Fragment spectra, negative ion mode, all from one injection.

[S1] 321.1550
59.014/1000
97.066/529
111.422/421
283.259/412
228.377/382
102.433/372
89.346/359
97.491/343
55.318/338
Best ion formula, uncertain: C14H25O8-. A better scan would help confirm this. Some main peaks are unassigned, so the spectrum may be mixed. Eluted at 1161 s. Energy setting: 30.

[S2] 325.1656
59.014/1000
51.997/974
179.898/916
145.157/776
Best ion formula, uncertain: C17H25O6-. Another ion of the same compound would help confirm this. The spectrum may be mixed. Eluted at 1162 s. Energy setting: 30.

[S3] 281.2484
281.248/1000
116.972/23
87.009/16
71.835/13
Best ion formula, uncertain: C18H33O2-. Another ion of the same compound would help confirm this. Eluted at 1162 s. Energy setting: 30.

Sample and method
Source: Caenorhabditis elegans
Acquired on: Thermo Orbitrap ID-X Tribrid
Sample: method: negative mode lipidomics, C18; medium: NGM plates with OP50, 51 mM NaCl; time: day 1 adult; genotype: osm-8(dr170) mutant; material: whole worms (day 1 adults); chromatography: Reversed phase; Thermo Accucore Vanquish C18+ UHPLC (100 x 2.1mm, 1.5um)
Title: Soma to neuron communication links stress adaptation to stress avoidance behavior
